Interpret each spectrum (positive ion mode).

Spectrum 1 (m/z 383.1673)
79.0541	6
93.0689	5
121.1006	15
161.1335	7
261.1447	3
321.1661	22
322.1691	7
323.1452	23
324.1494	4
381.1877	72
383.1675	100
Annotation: C17H28NaO8+; most likely C17H28O8 as [M+Na]+. No structure assigned. Retention time: 181 s.

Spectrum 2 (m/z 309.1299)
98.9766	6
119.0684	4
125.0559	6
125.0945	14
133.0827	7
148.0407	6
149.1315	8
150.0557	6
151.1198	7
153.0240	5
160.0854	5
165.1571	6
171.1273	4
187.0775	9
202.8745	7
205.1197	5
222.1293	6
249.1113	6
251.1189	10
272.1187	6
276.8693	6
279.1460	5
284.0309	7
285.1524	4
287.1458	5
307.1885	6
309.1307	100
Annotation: Tentative composition C14H22NaO6+. This scan alone may not settle the call. Retention time: 176 s.

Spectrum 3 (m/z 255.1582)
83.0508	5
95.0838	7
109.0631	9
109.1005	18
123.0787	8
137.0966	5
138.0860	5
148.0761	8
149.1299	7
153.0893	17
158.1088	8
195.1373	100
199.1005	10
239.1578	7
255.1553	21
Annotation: Tentative composition C14H23O4+. Estimated probability 0.55. Retention time: 183 s.
Peak assignments: 109.1005 C8H13+; 137.0966 C9H13O+; 195.1373 C12H19O2+ (loss of C2H4O2); 255.1553 C14H23O4+ (precursor)

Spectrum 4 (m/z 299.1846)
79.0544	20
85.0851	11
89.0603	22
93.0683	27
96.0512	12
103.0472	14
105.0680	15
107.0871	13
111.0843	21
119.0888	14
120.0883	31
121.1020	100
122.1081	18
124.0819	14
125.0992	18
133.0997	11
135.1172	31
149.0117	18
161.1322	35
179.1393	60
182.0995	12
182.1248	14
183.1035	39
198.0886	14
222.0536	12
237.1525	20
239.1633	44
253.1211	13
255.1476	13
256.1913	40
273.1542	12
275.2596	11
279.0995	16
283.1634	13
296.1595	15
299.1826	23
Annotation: Tentative composition C16H27O5+. Much of the strong signal is not assigned to this ion. Retention time: 183 s.

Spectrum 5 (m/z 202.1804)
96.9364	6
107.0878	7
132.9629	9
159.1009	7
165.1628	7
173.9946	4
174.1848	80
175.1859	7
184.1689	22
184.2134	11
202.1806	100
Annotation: C11H24NO2+; most likely C11H23NO2 as [M+H]+. No structure assigned. This scan alone may not settle the call. Estimated probability 0.88. Retention time: 183 s.
Peak assignments: 174.1848 C10H24NO+ (loss of CO); 184.1689 C11H22NO+ (loss of H2O); 202.1806 C11H24NO2+ (precursor)

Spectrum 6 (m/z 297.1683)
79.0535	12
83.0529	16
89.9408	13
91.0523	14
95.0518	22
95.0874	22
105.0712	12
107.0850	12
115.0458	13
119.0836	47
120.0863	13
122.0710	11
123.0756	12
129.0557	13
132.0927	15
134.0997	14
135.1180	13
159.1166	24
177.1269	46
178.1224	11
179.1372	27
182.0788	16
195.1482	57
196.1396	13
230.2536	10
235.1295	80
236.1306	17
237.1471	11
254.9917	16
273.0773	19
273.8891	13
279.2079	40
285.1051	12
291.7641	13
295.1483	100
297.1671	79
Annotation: Tentative composition C16H25O5+. This scan alone may not settle the call. Much of the strong signal is not assigned to this ion. Retention time: 179 s.

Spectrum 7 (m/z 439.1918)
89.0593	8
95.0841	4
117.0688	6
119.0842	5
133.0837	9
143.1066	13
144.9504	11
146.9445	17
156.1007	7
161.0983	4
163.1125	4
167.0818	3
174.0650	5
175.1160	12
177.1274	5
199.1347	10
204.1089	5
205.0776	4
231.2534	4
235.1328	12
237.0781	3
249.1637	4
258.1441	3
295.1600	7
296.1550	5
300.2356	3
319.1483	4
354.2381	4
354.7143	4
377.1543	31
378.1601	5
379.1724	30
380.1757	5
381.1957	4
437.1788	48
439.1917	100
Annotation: Tentative composition C20H32NaO9+. This scan alone may not settle the call. Retention time: 172 s.

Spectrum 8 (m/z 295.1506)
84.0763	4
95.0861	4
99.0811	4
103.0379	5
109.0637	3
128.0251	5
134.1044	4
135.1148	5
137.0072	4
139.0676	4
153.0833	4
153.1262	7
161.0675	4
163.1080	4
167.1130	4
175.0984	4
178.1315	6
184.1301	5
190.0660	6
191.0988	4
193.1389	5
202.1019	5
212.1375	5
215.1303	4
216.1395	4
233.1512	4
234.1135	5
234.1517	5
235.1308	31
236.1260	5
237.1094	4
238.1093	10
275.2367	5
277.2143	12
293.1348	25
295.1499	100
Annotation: Composition C14H24NaO5+; not identified further. This scan alone may not settle the call. Retention time: 175 s.

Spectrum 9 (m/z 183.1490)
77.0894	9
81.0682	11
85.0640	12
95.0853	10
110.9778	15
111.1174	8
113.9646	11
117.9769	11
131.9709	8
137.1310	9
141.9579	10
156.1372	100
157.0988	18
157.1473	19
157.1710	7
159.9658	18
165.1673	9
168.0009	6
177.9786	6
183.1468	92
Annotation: Precursor loses HCN to 156.1372. Fragments with one fitting formula: 95.0853 C7H11+. Formula: undetermined. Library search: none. Retention time: 179 s.

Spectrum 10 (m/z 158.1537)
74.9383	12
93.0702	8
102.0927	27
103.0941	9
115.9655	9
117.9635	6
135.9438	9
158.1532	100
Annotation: Tentative composition C9H20NO+. Retention time: 178 s.

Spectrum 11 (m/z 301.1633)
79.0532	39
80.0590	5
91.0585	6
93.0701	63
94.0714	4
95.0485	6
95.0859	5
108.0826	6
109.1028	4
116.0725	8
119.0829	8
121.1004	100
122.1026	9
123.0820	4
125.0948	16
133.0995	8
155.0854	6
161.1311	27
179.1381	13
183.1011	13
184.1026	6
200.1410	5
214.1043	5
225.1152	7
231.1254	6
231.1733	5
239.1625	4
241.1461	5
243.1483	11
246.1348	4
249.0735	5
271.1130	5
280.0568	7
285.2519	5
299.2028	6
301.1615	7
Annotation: Tentative composition C15H25O6+. This scan alone may not settle the call. Estimated probability 0.87. Retention time: 181 s.
Peak assignments: 79.0532 C6H7+; 93.0701 C7H9+; 95.0485 C6H7O+; 95.0859 C7H11+; 121.1004 C9H13+; 125.0948 C8H13O+; 155.0854 C12H11+; 161.1311 C12H17+; 183.1011 C10H15O3+; 239.1625 C14H23O3+ (loss of CH2O3); 301.1615 C15H25O6+ (precursor)

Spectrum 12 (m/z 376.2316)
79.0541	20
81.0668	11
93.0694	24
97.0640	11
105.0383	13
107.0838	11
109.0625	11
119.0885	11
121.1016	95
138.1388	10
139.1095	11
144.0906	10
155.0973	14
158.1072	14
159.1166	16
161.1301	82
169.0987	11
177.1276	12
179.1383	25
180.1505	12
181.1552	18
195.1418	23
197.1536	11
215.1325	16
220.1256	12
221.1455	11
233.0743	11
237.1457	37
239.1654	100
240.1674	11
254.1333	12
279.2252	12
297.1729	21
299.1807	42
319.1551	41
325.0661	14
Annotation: Tentative composition C18H34NO7+. This scan alone may not settle the call. Much of the strong signal is not assigned to this ion. Retention time: 183 s.

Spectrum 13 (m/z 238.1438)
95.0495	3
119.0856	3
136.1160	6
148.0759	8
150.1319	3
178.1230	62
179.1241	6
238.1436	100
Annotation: C13H20NO3+; most likely C13H19NO3 as [M+H]+. No structure assigned. This scan alone may not settle the call. Estimated probability 0.82. Retention time: 185 s.
Peak assignments: 95.0495 C6H7O+; 119.0856 C9H11+; 148.0759 C9H10NO+ (loss of C4H10O2); 178.1230 C11H16NO+ (loss of C2H4O2); 238.1436 C13H20NO3+ (precursor)

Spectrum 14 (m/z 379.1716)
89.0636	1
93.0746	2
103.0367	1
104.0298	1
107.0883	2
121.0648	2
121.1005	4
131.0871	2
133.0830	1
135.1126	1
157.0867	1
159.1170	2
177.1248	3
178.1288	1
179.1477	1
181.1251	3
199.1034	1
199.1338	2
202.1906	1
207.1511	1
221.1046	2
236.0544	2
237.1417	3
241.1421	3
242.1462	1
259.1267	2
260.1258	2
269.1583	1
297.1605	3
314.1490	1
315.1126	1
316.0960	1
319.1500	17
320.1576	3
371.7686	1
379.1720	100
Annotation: Tentative composition C18H28NaO7+. Estimated probability 0.80. Retention time: 177 s.
Peak assignments: 121.0648 C8H9O+; 121.1005 C9H13+; 159.1170 C12H15+; 177.1248 C10H18NaO+; 241.1421 C13H21O4+; 269.1583 C11H25O7+; 319.1500 C16H24NaO5+ (loss of C2H4O2); 320.1576 C16H25NaO5+•; 379.1720 C18H28NaO7+ (precursor)

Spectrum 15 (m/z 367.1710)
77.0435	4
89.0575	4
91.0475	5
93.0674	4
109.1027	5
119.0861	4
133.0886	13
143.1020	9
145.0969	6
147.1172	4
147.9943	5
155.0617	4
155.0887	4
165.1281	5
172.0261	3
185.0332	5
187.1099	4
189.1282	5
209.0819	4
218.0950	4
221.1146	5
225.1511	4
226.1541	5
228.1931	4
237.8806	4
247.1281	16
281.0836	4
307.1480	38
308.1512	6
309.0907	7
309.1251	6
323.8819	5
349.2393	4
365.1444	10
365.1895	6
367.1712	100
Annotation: Tentative composition C17H28NaO7+. This scan alone may not settle the call. Retention time: 175 s.

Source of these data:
Species: Homo sapiens
Instrument: maXis
Study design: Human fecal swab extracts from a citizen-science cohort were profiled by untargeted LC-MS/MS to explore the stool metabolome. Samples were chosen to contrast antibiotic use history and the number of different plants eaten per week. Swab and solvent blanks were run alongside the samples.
Extract: 90% ethanol
Material: feces (swab extract)
Dataset: AMG 500 09202016
